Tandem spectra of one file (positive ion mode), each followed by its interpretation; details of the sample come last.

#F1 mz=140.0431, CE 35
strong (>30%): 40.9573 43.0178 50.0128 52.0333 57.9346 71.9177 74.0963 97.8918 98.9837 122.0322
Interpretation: Composition C3H7N3NaO2+; not identified further. This ion alone may not settle the call. Some main peaks are unassigned, so the spectrum may be mixed. The spectrum may be mixed. Observed at 8.2 min.

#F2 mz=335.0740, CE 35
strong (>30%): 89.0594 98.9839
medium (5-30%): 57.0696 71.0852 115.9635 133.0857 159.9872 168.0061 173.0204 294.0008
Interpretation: Ion formula probably C9H20O11P+. Observed at 9.2 min.
Peak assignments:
- 57.0696 = C4H9+
- 71.0852 = C5H11+
- 89.0594 = C4H9O2+
- 98.9839 = H4O4P+
- 133.0857 = C6H13O3+
- 173.0204 = C3H10O6P+
Ranked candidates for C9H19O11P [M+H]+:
- Glycerylphosphoinositol, O=P(O)(OCC(O)CO)OC1C(O)C(O)C(O)C(O)C1O 0.29
- O=P(O)(O)OCC(CO)OC1OC(CO)C(O)C(O)C1O 0.08
- O=P(O)(O)OCC(O)COC1C(CO)OC(O)C(O)C1O 0.04
- other 0.59

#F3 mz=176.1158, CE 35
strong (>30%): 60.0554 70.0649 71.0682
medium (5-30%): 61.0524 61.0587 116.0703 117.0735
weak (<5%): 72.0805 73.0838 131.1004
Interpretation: Fragments with one fitting formula: 116.0703 C5H10NO2+, 70.0649 C4H8N+. No formula scored well. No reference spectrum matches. The spectrum may be mixed. Observed at 9.3 min.

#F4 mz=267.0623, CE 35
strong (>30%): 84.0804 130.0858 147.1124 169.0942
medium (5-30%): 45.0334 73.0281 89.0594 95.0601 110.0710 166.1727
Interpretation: Fragments with one fitting formula: 147.1124 C6H15N2O2+, 130.0858 C6H12NO2+, 110.0710 C5H8N3+, 95.0601 C5H7N2+, 89.0594 C4H9O2+, 84.0804 C5H10N+, 73.0281 C3H5O2+, 45.0334 C2H5O+. No formula scored well. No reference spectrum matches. Observed at 9.3 min.

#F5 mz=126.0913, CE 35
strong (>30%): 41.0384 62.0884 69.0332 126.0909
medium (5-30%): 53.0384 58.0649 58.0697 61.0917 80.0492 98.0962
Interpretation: Composition C7H12NO+; not identified further. The spectrum may be mixed. Observed at 9.8 min.
Peak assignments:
- 41.0384 = C3H5+ (C4H7NO lost)
- 53.0384 = C4H5+ (C3H7NO lost)
- 58.0649 = C3H8N+ (C4H4O lost)
- 69.0332 = C4H5O+ (C3H7N lost)
- 80.0492 = C5H6N+ (C2H6O lost)
- 98.0962 = C6H12N+ (CO lost)
- 126.0909 = C7H12NO+ precursor
Ranked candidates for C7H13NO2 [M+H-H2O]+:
- N-(2-Hydroxypropyl)methacrylamide, C=C(C)C(=O)NCC(C)O 0.27
- other 0.73

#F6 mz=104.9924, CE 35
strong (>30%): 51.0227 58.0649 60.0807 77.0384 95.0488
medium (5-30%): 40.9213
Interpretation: No formula scored well. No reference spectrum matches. Observed at 10.3 min.

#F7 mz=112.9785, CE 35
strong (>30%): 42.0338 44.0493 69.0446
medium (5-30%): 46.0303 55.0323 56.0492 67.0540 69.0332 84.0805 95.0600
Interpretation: No formula scored well. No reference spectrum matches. Observed at 11.3 min.

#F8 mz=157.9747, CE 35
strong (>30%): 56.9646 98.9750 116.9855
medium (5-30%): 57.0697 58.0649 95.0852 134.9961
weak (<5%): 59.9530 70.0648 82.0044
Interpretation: Likely inorganic or metal-containing ion. The spectrum may be mixed. Observed at 11.3 min.

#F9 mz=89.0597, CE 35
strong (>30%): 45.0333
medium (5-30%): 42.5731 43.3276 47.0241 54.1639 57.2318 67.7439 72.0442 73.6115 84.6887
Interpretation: Composition C4H9O2+; not identified further. May be an in-source fragment. Some main peaks are unassigned, so the spectrum may be mixed. Observed at 12.2 min.

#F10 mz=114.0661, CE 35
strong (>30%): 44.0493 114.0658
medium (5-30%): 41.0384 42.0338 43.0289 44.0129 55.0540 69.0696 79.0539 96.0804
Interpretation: Ion C4H8N3O+, likely [M+H]+ of C4H7N3O; structure open. A better scan would help confirm this. The spectrum may be mixed. Observed at 15.0 min.
Peak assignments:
- 41.0384 = C3H5+ (CH3N3O lost)
- 42.0338 = C2H4N+ (C2H4N2O lost)
- 44.0129 = CH2NO+ (C3H6N2 lost)
- 44.0493 = C2H6N+ (C2H2N2O lost)
- 114.0658 = C4H8N3O+ precursor
Ranked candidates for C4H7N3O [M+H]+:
- Creatinine, CN1CC(=O)NC1=N 0.44
- other 0.56

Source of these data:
Species: Homo sapiens
Mass spectrometer: Thermo Orbitrap Fusion Lumos Tribrid
Material: bone marrow serum
Time: day 28 after CAR T infusion
Clinical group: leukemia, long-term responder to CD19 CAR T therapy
Method: HILIC positive
Treatment: CD19 CAR T cell therapy
This injection: outcome: Long-term responders
Study: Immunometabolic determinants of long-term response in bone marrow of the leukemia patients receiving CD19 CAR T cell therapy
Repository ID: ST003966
